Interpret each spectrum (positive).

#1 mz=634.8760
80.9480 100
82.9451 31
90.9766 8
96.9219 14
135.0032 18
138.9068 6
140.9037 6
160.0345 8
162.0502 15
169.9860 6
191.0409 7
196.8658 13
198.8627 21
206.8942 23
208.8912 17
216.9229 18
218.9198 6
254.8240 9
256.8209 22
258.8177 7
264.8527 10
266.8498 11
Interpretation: Reads as inorganic or metal-containing ion. It comes off at 0.3 min.

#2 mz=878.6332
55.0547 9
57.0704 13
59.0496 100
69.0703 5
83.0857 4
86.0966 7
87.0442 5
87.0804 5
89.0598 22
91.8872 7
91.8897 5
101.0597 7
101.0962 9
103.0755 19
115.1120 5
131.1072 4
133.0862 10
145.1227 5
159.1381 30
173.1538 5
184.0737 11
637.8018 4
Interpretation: Low-mass fragments fit 159.1381 C9H19O2+, 145.1227 C8H17O2+, 133.0862 C6H13O3+, 115.1120 C7H15O+, 103.0755 C5H11O2+, 101.0962 C6H13O+, 101.0597 C5H9O2+, 89.0598 C4H9O2+, 86.0966 C5H12N+, 59.0496 C3H7O+, 57.0704 C4H9+, 55.0547 C4H7+. Formula: undetermined. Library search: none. It comes off at 5.4 min.

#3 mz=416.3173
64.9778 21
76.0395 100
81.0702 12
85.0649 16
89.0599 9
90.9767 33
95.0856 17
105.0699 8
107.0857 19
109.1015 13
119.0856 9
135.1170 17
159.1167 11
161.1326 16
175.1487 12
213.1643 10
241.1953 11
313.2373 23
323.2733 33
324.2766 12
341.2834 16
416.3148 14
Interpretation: [M+H-H2O]+ of C26H43NO4; probably Glycolithocholic acid, CC(CCC(=O)NCC(=O)O)C1CCC2C3CCC4CC(O)CCC4(C)C3CCC12C or a near isomer. It comes off at 5.6 min.
Candidates, with the chance of each: Glycolithocholic acid, CC(CCC(=O)NCC(=O)O)C1CCC2C3CCC4CC(O)CCC4(C)C3CCC12C as [M+H-H2O]+: 0.24; CC(CCC(=O)NCC(=O)O)C1CCC2C3CCC4CC=CCC4(C)C3CCC12C as [M+H]+ (in silico): 0.03; none of these: 0.73
Fragment ions: 76.0395 = C2H6NO2+; 81.0702 = C6H9+; 85.0649 = C5H9O+; 95.0856 = C7H11+; 105.0699 = C8H9+; 107.0857 = C8H11+; 109.1015 = C8H13+; 119.0856 = C9H11+; 135.1170 = C10H15+; 159.1167 = C12H15+; 161.1326 = C12H17+; 175.1487 = C13H19+; 213.1643 = C16H21+; 241.1953 = C18H25+ loss of C8H17NO3; 323.2733 = C24H35+ loss of C2H7NO3; 416.3148 = precursor

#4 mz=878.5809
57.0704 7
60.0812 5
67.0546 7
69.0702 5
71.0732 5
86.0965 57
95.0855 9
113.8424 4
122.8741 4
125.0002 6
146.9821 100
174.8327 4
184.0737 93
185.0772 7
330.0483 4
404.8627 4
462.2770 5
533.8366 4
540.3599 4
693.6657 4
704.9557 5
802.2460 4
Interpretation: Low-mass fragments fit 95.0855 C7H11+, 86.0965 C5H12N+, 69.0702 C5H9+, 67.0546 C5H7+, 57.0704 C4H9+. Formula: undetermined. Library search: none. It comes off at 6.6 min.

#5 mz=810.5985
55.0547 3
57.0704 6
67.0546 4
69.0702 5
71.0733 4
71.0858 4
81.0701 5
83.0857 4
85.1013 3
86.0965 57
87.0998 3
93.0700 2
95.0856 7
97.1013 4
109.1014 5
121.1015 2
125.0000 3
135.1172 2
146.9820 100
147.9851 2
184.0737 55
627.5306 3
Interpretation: Ion formula probably C46H85NO8P+. A better scan would help confirm this. It comes off at 6.6 min.
Fragment ions: 57.0704 = C4H9+; 67.0546 = C5H7+; 69.0702 = C5H9+; 81.0701 = C6H9+; 83.0857 = C6H11+; 86.0965 = C5H12N+; 95.0856 = C7H11+; 109.1014 = C8H13+; 184.0737 = C5H15NO4P+

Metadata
Source: Homo sapiens
Mass spectrometer: Q Exactive
Study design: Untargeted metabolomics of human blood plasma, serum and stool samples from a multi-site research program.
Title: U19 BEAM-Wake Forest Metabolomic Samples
